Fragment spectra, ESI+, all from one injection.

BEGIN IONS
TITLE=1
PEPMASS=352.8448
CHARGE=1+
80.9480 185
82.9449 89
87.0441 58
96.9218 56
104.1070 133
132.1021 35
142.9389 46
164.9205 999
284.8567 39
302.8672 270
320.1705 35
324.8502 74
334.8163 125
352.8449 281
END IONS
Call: Reads as inorganic or metal-containing ion. tR 0.4 min.

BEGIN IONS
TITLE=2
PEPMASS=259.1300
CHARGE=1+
80.9479 136
82.9450 112
84.0809 127 C5H10N+
142.9386 128
172.9427 156
184.0844 146 C8H12N2O3+•
190.9532 145
195.9581 110
212.9494 80
213.0867 80 C9H13N2O4+ (loss of C2H6O)
213.9695 103
214.1075 132 C10H16NO4+ (loss of CH3NO)
244.1052 309 C10H16N2O5+•
259.1295 999 C11H19N2O5+ precursor
END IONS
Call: Likely formula C11H18N2O5 ([M+H]+, ion C11H19N2O5+). This scan alone may not settle the call. tR 0.4 min.
Structure candidates for C11H18N2O5 [M+H]+, most likely first: 26% aplysiapalythine C, CN=C1CC(O)(CO)CC(NCC(=O)O)=C1OC; 6% COC1=C(NC=C(O)CO)CC(O)(CO)CC1=N (in silico); 68% not listed

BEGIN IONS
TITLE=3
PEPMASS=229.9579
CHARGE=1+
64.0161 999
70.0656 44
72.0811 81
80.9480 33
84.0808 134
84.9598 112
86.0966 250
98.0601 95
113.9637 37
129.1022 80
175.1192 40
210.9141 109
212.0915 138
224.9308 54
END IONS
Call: Reads as inorganic or metal-containing ion. This scan alone may not settle the call. tR 0.4 min.

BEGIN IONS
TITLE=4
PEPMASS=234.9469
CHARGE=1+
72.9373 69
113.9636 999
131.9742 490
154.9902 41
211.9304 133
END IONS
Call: Reads as inorganic or metal-containing ion. tR 0.4 min.

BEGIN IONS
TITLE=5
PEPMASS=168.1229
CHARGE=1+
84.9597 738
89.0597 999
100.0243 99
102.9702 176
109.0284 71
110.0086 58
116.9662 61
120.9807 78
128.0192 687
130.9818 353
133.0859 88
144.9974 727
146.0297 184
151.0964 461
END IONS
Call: [M+NH4]+ of C6H14O4; best candidate, uncertain: Triethylene glycol, OCCOCCOCCO. Much of the strong signal is not assigned to this ion. tR 0.4 min.

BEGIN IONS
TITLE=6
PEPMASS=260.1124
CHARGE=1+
122.0601 66 C7H8NO+
152.0707 195 C8H10NO2+
154.0863 109 C8H12NO2+
160.0968 89 C7H14NO3+
172.9427 204
182.0811 122 C9H12NO3+ (loss of C2H6O3)
186.0765 57 C8H12NO4+ (loss of C3H6O2)
190.9530 161
195.9587 174
200.0919 65 C9H14NO4+ (loss of C2H4O2)
213.9692 137
214.1074 276 C10H16NO4+ (loss of CH2O2)
224.0917 103 C11H14NO4+ (loss of 2 H2O)
260.1127 999 C11H18NO6+ precursor
END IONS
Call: Likely formula C11H17NO6 ([M+H]+, ion C11H18NO6+). Likely class: Carboxylic acids and derivatives. tR 0.4 min.
Structure candidates for C11H17NO6 [M+H]+, most likely first: 6% COC(=O)CNC1=C(OC)C(=O)CC(O)(CO)C1; 5% COC1=C(NC(C)C(=O)O)CC(O)(CO)CC1=O; 89% not listed

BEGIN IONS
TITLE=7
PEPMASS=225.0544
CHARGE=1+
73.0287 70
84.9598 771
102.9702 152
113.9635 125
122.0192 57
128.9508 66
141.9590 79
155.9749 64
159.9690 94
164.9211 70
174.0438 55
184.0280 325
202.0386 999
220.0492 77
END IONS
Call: Reads as calcium adduct ion (CaC8H13N2O3+). tR 0.5 min.

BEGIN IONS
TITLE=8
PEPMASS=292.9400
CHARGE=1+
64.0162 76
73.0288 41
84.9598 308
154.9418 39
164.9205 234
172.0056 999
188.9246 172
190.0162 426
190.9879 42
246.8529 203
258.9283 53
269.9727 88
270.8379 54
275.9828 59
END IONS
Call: Reads as inorganic or metal-containing ion. tR 0.5 min.

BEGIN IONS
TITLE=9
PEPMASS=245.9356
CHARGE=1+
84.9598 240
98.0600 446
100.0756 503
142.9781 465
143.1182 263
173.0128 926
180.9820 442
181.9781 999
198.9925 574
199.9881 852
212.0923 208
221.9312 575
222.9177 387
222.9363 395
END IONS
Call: No annotation. tR 0.5 min.

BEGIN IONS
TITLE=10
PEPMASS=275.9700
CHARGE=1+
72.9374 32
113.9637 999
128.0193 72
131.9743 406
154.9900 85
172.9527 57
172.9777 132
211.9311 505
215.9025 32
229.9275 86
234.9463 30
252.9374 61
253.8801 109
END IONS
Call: Reads as inorganic or metal-containing ion. tR 0.6 min.

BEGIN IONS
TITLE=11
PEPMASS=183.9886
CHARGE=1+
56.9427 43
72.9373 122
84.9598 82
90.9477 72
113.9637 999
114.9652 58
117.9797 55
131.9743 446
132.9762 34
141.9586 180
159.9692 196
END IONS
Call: Reads as inorganic or metal-containing ion. tR 0.6 min.

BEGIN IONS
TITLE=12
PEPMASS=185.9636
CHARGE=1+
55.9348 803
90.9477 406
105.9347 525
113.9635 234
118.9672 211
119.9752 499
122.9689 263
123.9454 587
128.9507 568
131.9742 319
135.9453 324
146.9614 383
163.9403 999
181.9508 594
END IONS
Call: Reads as inorganic or metal-containing ion. tR 0.6 min.

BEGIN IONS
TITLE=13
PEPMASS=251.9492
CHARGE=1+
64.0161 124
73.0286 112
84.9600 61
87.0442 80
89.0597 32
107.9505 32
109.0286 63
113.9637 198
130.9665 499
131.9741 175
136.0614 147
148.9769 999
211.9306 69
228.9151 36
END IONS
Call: Unknown. tR 0.6 min.

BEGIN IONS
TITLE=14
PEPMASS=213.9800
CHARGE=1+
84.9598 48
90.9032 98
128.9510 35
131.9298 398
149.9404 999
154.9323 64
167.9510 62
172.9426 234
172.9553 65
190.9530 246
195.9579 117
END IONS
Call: Reads as inorganic or metal-containing ion. tR 0.7 min.

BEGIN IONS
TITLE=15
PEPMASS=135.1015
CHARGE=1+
73.0287 167 C3H5O2+ (loss of C3H10O)
73.0650 999 C4H9O+ from *CCOCC
74.0682 33
89.0598 153 C4H9O2+ (loss of C2H6O)
END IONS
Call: [M+H]+ of C6H14O3, probably 2-(2-Ethoxyethoxy)ethanol, CCOCCOCCO. Likely class: Organooxygen compounds. tR 0.7 min.
Structure candidates for C6H14O3 [M+H]+, most likely first: 79% 2-(2-Ethoxyethoxy)ethanol, CCOCCOCCO; 21% not listed

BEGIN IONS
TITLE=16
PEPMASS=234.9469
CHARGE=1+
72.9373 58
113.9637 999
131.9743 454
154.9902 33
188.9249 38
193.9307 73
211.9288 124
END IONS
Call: Reads as inorganic or metal-containing ion. tR 0.8 min.

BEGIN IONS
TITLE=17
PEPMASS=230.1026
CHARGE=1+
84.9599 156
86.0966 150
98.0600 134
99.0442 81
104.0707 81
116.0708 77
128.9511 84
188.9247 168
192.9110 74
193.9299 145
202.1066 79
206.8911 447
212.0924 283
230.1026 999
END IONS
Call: Composition C10H16NO5+; not identified further. This scan alone may not settle the call. tR 0.9 min.

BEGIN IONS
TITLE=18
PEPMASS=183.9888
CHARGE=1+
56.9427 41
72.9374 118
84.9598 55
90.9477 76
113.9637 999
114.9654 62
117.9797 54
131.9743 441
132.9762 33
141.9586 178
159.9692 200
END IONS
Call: Reads as inorganic or metal-containing ion. tR 0.9 min.

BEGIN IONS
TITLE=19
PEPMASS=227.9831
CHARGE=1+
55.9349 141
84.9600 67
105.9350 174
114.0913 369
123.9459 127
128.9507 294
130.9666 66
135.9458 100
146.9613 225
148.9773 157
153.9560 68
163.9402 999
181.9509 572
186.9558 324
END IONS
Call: Reads as inorganic or metal-containing ion. tR 1.0 min.

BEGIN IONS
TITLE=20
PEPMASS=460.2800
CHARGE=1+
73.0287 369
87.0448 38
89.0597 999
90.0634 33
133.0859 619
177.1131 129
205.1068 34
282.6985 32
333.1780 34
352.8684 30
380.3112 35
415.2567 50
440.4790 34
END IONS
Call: Tentative formulas, best first: C21H44NNaO6P+, score 0.55. The first would be C21H44NO6P as [M+Na]+. Assuming C21H44NNaO6P+: fragments: 415.2567 C20H41NaO5P+, 73.0287 C3H5O2+. tR 1.0 min.

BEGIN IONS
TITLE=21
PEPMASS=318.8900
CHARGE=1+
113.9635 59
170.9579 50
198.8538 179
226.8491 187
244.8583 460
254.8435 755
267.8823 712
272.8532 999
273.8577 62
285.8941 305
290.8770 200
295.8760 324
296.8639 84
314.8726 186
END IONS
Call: Reads as inorganic or metal-containing ion. tR 1.0 min.

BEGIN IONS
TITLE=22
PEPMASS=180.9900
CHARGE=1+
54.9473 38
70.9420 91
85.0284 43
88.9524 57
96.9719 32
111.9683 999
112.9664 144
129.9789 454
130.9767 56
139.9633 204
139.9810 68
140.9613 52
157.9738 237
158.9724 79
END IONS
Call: Reads as inorganic or metal-containing ion. tR 1.1 min.

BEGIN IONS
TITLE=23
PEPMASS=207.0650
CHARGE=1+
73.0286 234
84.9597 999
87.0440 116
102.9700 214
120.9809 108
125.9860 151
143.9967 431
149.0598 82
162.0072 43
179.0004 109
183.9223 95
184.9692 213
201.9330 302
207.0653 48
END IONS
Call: Composition C11H11O4+; not identified further. This scan alone may not settle the call. Much of the strong signal is not assigned to this ion. tR 1.1 min.

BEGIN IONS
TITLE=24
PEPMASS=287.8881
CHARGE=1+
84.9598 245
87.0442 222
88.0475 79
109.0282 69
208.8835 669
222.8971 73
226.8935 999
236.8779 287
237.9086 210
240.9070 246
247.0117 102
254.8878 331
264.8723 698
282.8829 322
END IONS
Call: Reads as inorganic or metal-containing ion. tR 1.2 min.

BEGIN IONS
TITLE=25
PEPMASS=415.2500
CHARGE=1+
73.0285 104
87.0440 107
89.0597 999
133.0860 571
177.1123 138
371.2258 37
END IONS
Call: Tentative formulas, best first: C22H39O5S+, score 0.38. Fragments with one fitting formula: 89.0597 C4H9O2+, 87.0440 C4H7O2+, 73.0285 C3H5O2+. tR 1.2 min.

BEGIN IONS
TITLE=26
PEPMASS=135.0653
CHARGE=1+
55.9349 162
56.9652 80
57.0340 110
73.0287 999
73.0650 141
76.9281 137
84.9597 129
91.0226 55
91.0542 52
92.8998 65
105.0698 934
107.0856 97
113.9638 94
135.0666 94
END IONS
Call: Likely formula C5H10O4 ([M+H]+, ion C5H11O4+). tR 1.2 min.

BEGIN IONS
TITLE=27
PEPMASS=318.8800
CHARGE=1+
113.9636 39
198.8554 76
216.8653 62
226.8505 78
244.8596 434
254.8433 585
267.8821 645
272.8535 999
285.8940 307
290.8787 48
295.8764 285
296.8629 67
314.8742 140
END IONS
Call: Reads as inorganic or metal-containing ion. tR 1.2 min.

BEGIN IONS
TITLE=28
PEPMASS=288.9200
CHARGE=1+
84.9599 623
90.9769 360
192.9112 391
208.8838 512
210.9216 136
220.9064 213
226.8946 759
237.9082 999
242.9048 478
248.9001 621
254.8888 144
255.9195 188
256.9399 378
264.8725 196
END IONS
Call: Reads as inorganic or metal-containing ion. tR 1.3 min.

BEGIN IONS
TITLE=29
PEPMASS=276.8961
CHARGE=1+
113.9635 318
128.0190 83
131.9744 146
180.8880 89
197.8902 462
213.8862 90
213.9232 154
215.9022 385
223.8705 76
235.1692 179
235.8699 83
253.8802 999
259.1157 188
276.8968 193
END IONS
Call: Reads as inorganic or metal-containing ion. tR 1.3 min.

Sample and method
Source given for the study: environmental samples
Acquired on: Q Exactive
Preparation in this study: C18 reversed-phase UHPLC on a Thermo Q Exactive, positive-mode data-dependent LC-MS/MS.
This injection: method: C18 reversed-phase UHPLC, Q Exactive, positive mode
Study: EMP 500 Metabolomics
Keywords: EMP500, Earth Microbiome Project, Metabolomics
